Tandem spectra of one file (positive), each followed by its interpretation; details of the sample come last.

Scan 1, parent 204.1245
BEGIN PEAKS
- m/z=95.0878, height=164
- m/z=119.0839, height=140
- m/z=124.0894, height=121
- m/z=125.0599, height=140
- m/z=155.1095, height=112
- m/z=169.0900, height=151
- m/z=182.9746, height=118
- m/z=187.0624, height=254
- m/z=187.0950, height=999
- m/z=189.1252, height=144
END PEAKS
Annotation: Ion C9H18NO4+, likely [M+NH4]+ of C9H14O4; structure open. This scan alone may not settle the call. (p = 0.90). Eluted at 2.4 min.
Possible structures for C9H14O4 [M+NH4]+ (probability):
  5-(2-Methylpropyl)tetrahydro-2-oxo-3-furancarboxylic acid, CC(C)CC1CC(C(=O)O)C(=O)O1: 11%
  5-Butyltetrahydro-2-oxo-3-furancarboxylic acid, CCCCC1CC(C(=O)O)C(=O)O1: 4%
  3-(Carboxymethyl)-2,2-dimethylcyclobutanecarboxylic acid, CC1(C)C(CC(=O)O)CC1C(=O)O: 3%
  4-butyl-5-oxooxolane-2-carboxylic acid, CCCCC1CC(C(=O)O)OC1=O: 3%
  not listed: 79%
Peak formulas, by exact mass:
  125.0599 C7H9O2+ (C2H9NO2 lost)
  187.0950 C9H15O4+ (NH3 lost)

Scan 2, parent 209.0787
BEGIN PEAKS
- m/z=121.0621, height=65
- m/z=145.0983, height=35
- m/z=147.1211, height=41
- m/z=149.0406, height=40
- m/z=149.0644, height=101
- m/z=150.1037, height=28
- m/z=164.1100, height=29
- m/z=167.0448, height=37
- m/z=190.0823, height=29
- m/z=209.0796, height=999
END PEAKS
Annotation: Ion formula probably C11H13O4+. This scan alone may not settle the call. Eluted at 2.4 min.

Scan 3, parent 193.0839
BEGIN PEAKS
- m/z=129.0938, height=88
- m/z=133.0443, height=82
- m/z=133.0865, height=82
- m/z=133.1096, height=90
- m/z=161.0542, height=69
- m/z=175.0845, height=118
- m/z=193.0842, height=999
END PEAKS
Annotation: Ion formula probably C11H13O3+. This scan alone may not settle the call. Eluted at 2.4 min.

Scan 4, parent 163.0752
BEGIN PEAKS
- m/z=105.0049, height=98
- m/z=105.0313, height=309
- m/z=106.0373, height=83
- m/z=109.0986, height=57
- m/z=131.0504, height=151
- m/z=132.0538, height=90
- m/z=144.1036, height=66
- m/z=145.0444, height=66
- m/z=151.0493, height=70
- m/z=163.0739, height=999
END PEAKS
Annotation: Composition C10H11O2+; not identified further. This scan alone may not settle the call. Eluted at 2.5 min.

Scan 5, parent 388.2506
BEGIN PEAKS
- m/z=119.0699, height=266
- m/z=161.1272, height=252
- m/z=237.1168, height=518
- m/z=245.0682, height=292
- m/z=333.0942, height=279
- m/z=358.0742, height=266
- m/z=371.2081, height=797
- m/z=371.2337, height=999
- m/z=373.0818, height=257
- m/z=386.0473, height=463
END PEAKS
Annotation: Ion formula probably C16H38NO9+. This scan alone may not settle the call. Much of the strong signal is not assigned to this ion. Eluted at 2.5 min.

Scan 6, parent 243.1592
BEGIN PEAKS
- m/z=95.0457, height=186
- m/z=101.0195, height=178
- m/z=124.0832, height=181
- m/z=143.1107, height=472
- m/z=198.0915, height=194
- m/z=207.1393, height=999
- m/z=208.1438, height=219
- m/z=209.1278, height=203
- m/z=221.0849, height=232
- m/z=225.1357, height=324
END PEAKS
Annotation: Ion formula probably C13H23O4+. This scan alone may not settle the call. Much of the strong signal is not assigned to this ion. Eluted at 2.5 min.

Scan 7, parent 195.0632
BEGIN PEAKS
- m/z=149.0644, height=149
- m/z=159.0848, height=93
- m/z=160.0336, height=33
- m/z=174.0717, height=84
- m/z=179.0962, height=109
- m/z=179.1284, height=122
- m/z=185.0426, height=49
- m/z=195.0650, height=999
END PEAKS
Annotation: Ion formula probably C8H12NaO4+. This ion alone may not settle the call. Eluted at 2.5 min.

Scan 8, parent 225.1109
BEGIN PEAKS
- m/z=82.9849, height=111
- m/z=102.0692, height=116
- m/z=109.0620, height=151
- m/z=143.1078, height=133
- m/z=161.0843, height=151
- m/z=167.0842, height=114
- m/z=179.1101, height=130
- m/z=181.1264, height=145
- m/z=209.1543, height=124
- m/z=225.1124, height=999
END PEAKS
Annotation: Ion formula probably C12H17O4+. This spectrum alone may not be enough to confirm it. Eluted at 2.5 min.

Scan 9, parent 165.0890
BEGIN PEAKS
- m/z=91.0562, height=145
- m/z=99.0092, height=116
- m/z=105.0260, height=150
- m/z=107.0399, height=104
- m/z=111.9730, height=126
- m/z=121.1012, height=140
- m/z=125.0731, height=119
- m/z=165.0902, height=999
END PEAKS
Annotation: Ion formula probably C10H13O2+. This scan alone may not settle the call. Eluted at 2.5 min.

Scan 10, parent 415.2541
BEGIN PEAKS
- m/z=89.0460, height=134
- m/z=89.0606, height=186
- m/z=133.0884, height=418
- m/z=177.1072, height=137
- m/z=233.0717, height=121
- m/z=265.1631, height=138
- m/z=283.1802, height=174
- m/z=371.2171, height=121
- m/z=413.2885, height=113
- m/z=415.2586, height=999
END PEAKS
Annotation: Composition C18H39O10+; not identified further. This scan alone may not settle the call. Eluted at 2.6 min.

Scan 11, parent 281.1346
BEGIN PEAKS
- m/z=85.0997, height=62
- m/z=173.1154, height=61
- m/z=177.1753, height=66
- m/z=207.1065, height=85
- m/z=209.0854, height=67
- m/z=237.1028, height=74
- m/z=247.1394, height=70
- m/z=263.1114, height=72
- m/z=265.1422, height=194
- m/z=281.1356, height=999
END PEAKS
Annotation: Ion formula probably C13H22NaO5+. This ion alone may not settle the call. Eluted at 2.6 min.

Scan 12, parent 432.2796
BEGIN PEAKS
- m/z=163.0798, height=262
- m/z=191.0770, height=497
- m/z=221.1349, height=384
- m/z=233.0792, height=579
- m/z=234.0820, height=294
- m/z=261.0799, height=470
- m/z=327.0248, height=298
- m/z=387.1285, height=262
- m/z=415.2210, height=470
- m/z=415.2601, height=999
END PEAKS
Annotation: Composition C18H42NO10+; not identified further. This scan alone may not settle the call. Much of the strong signal is not assigned to this ion. Eluted at 2.6 min.

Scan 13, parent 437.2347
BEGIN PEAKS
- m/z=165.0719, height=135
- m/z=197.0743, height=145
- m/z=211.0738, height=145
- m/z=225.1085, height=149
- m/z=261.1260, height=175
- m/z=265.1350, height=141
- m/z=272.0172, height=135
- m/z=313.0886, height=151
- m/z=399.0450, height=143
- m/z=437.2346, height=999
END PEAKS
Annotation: Ion formula probably C18H38NaO10+. This ion alone may not settle the call. Eluted at 2.6 min.

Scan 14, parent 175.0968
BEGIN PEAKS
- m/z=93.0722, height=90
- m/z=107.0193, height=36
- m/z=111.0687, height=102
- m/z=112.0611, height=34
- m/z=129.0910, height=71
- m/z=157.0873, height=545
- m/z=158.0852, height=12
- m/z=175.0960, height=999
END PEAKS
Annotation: Ion C8H15O4+, likely [M+H]+ of C8H14O4; structure open. This scan alone may not settle the call. (p = 0.84). Eluted at 2.6 min.
Peak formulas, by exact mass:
  129.0910 C7H13O2+ (CH2O2 lost)
  157.0873 C8H13O3+ (H2O lost)
  175.0960 C8H15O4+ (precursor)

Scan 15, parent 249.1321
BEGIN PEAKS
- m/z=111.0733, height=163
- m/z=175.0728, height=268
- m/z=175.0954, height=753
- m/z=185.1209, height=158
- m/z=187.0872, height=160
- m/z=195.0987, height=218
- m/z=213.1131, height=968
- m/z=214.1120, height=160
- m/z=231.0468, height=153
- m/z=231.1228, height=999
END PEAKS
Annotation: Tentatively the lipid MG 8:1;O2 (C11H20O6, [M+H]+). This scan alone may not settle the call. (p = 0.50). Eluted at 2.6 min.
Peak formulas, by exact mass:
  175.0954 C8H15O4+ (C3H6O2 lost)
  213.1131 C11H17O4+ (2 H2O lost)
  231.1228 C11H19O5+ (H2O lost)

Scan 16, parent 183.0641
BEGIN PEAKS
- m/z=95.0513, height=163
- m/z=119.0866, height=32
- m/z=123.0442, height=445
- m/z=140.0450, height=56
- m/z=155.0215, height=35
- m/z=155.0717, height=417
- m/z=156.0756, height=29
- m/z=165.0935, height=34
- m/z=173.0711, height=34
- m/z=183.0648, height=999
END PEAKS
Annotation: Tentatively Syringaldehyde, COc1cc(C=O)cc(OC)c1O or a related isomer (C9H10O4, [M+H]+). This scan alone may not settle the call. (p = 0.61). Eluted at 2.6 min.
Possible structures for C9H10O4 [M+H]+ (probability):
  Syringaldehyde, COc1cc(C=O)cc(OC)c1O: 23%
  COC1=C(OC)C2OC2(C=O)C=C1: 6%
  not listed: 71%
Peak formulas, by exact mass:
  123.0442 C7H7O2+ (C2H4O2 lost)
  155.0717 C8H11O3+ (CO lost)
  183.0648 C9H11O4+ (precursor)

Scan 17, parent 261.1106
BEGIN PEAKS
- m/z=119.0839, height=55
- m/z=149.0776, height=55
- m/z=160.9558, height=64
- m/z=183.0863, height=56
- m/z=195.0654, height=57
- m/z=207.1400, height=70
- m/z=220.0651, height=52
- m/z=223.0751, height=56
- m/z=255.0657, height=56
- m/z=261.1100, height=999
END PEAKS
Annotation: Composition C13H18NaO4+; not identified further. This ion alone may not settle the call. Eluted at 2.6 min.

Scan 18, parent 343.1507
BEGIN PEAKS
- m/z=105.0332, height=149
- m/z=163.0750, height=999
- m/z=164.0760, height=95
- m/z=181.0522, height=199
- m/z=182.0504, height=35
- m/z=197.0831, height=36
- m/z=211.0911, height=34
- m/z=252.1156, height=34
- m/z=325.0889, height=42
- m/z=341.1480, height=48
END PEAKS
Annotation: [M+H]+ of C20H22O5; probably Di(propylene glycol) dibenzoate, CC(COCC(C)OC(=O)c1ccccc1)OC(=O)c1ccccc1 or a near isomer. (p = 0.74). Eluted at 2.6 min.
Possible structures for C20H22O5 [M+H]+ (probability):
  Di(propylene glycol) dibenzoate, CC(COCC(C)OC(=O)c1ccccc1)OC(=O)c1ccccc1: 43%
  2-(2-benzoyloxypropoxy)propyl benzoate, CC(COC(=O)c1ccccc1)OCC(C)OC(=O)c1ccccc1: 6%
  not listed: 51%
Peak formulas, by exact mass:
  105.0332 C7H5O+
  163.0750 C10H11O2+

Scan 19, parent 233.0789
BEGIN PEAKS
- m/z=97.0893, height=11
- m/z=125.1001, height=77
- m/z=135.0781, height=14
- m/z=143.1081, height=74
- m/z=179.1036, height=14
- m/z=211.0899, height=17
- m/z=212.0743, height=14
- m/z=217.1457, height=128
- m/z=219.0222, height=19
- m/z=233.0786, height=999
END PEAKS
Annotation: Ion formula probably C11H14NaO4+. This scan alone may not settle the call. Eluted at 2.7 min.

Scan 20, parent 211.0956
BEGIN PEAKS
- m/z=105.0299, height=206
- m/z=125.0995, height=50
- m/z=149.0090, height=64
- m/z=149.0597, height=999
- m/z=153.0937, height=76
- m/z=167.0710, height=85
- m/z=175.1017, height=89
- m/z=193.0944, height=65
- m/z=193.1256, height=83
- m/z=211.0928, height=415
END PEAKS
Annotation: Ion formula probably C11H15O4+. (p = 0.58). Eluted at 2.7 min.
Possible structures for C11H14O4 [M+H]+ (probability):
  2-(2-Hydroxyethoxy)ethyl benzoate, O=C(OCCOCCO)c1ccccc1: 38%
  not listed: 62%
Peak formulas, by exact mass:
  149.0597 C9H9O2+ (C2H6O2 lost)
  167.0710 C9H11O3+ (C2H4O lost)

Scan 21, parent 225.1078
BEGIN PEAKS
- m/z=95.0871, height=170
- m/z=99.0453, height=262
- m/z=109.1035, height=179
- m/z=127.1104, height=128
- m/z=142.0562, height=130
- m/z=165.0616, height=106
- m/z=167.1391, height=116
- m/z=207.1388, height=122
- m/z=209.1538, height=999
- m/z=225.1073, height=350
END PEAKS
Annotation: Small ions: 95.0871 C7H11+. Eluted at 2.7 min.

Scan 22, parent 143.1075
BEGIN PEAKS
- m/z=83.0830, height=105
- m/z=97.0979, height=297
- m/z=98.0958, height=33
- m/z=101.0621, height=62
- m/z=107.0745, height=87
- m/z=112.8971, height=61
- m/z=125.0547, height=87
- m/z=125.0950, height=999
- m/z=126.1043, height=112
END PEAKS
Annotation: Tentative formulas, best first: C8H15O2+ (38% of fragment height). The first would be C8H14O2 as [M+H]+. Eluted at 2.7 min.

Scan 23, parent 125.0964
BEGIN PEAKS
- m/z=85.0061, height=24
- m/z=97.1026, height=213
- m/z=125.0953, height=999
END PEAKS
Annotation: Composition C8H13O+; not identified further. This scan alone may not settle the call. (p = 0.91). Eluted at 2.7 min.
Possible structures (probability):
  ethyl 3-hexenoate, CCC=CCC(=O)OCC as [M+H-H2O]+: 26%
  2-methyl-1-(1-methylcyclopropyl)prop-2-en-1-one, C=C(C)C(=O)C1(C)CC1 as [M+H]+: 4%
  not listed: 70%
Peak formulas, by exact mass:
  97.1026 C7H13+ (CO lost)
  125.0953 C8H13O+ (precursor)

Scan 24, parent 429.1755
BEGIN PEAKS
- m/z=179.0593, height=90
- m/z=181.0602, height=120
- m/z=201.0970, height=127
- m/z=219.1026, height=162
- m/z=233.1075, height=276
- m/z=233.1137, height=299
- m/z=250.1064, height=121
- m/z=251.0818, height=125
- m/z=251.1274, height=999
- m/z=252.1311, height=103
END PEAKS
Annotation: Tentative formulas, best first: C21H25N4O6+ (93% of fragment height). Eluted at 2.7 min.

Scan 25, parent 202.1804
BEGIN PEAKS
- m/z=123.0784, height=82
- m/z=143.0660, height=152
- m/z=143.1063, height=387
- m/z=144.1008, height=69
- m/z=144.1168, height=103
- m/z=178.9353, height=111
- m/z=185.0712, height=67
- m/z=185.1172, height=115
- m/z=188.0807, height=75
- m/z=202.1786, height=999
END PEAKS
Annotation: Composition C11H24NO2+; not identified further. This scan alone may not settle the call. Eluted at 2.7 min.

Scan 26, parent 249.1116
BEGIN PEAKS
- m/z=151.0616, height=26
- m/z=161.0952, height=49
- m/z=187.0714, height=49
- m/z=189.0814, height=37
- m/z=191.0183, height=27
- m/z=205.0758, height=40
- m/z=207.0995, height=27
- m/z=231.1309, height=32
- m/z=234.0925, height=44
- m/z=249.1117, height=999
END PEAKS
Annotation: Ion formula probably C14H17O4+. This scan alone may not settle the call. Eluted at 2.8 min.

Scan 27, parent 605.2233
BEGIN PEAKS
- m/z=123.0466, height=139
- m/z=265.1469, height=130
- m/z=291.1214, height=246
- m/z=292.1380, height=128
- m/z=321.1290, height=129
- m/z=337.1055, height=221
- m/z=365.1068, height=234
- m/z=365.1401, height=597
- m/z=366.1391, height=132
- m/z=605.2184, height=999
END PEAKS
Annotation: Tentatively Lyoniresinol 9'-glucoside, COc1cc(C2c3c(cc(OC)c(O)c3OC)CC(CO)C2COC2OC(CO)C(O)C(O)C2O)cc(OC)c1O or a related isomer (C28H38O13, [M+Na]+). This scan alone may not settle the call. (p = 0.52). Eluted at 2.8 min.
Possible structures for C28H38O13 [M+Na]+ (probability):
  Lyoniresinol 9'-glucoside, COc1cc(C2c3c(cc(OC)c(O)c3OC)CC(CO)C2COC2OC(CO)C(O)C(O)C2O)cc(OC)c1O: 52%
  not listed: 48%
Peak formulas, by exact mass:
  337.1055 C18H18NaO5+
  605.2184 C28H38NaO13+ (precursor)

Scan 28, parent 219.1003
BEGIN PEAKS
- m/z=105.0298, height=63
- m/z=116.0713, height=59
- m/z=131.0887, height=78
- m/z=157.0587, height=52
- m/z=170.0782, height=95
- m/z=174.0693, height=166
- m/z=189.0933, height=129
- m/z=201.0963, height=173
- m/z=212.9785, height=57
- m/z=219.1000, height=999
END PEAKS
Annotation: Composition C13H15O3+; not identified further. This scan alone may not settle the call. Eluted at 2.8 min.

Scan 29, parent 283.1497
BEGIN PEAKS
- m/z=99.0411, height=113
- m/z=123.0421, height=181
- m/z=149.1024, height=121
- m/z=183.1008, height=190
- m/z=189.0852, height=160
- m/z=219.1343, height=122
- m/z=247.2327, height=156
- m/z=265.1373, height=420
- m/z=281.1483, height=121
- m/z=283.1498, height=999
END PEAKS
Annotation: Losses from the precursor: CH2O2 + H2O to 219.1343. Eluted at 2.8 min.

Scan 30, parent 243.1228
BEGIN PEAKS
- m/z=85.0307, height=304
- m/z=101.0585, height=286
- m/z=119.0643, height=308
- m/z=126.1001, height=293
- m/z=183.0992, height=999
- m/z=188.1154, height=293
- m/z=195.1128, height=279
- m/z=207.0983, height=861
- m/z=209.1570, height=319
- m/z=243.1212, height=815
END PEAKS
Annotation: Ion formula probably C12H19O5+. This scan alone may not settle the call. Much of the strong signal is not assigned to this ion. Eluted at 2.8 min.

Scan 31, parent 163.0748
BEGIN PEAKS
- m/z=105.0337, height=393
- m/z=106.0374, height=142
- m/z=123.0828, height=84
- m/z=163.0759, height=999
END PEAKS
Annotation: Composition C10H11O2+; not identified further. This scan alone may not settle the call. (p = 0.98). Eluted at 2.8 min.
Possible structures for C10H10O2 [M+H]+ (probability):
  Benzoylacetone, CC(=O)CC(=O)c1ccccc1: 45%
  Allyl benzoate, C=CCOC(=O)c1ccccc1: 12%
  not listed: 43%
Peak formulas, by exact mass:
  105.0337 C7H5O+ (C3H6O lost)
  163.0759 C10H11O2+ (precursor)

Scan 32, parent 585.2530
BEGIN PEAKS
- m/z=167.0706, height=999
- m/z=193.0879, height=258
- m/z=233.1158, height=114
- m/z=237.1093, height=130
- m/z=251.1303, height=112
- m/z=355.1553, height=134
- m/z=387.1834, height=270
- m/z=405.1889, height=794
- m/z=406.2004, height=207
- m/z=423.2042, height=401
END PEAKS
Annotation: Ion C28H41O13+, likely [M+H]+ of C28H40O13; structure open. (p = 0.71). Eluted at 2.8 min.
Possible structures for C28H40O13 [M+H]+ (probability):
  COc1cc(CC(CO)C(COC2OC(CO)C(O)C(O)C2O)Cc2cc(OC)c(O)c(OC)c2)cc(OC)c1O: 29%
  COc1cc(CC(CO)C(CO)Cc2cc(OC)c(OC3OC(CO)C(O)C(O)C3O)c(OC)c2)cc(OC)c1O: 8%
  not listed: 63%
Peak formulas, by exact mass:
  167.0706 C9H11O3+
  193.0879 C11H13O3+
  233.1158 C14H17O3+
  251.1303 C14H19O4+
  405.1889 C22H29O7+
  423.2042 C22H31O8+

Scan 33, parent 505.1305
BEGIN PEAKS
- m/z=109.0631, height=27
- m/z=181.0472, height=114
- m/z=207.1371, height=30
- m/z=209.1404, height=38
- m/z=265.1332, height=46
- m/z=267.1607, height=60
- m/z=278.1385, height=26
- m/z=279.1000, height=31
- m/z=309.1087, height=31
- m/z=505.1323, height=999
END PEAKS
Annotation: Ion C22H26NaO12+, likely [M+Na]+ of C22H26O12; structure open. This ion alone may not settle the call. (p = 0.82). Eluted at 2.9 min.
Peak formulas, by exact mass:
  181.0472 C7H10NaO4+
  267.1607 C15H23O4+
  309.1087 C17H18NaO4+
  505.1323 C22H26NaO12+ (precursor)

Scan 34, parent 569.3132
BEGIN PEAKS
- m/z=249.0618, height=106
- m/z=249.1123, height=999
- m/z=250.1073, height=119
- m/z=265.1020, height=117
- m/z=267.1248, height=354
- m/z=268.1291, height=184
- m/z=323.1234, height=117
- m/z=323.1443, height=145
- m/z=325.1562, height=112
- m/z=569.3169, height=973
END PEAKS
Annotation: Likely dodecaethylene glycol, OCCOCCOCCOCCOCCOCCOCCOCCOCCOCCOCCOCCO (C24H50O13, [M+Na]+). This ion alone may not settle the call. (p = 0.71). Eluted at 2.9 min.
Peak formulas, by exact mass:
  249.0618 C9H13O8+
  267.1248 C14H19O5+
  569.3169 C24H50NaO13+ (precursor)

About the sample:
Sample origin: Homo sapiens
MS platform: maXis
Study design: Skin swabs from human donor bodies decomposing outdoors at three facilities across seasons were profiled by untargeted LC-MS/MS. The study links metabolite changes during decomposition with microbial communities and aims to support postmortem interval prediction.
Extract: 80% methanol
Treatment: decomposition of donor body outdoors
Clinical group: deceased
Method: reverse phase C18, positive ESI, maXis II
Material: skin swab
Project: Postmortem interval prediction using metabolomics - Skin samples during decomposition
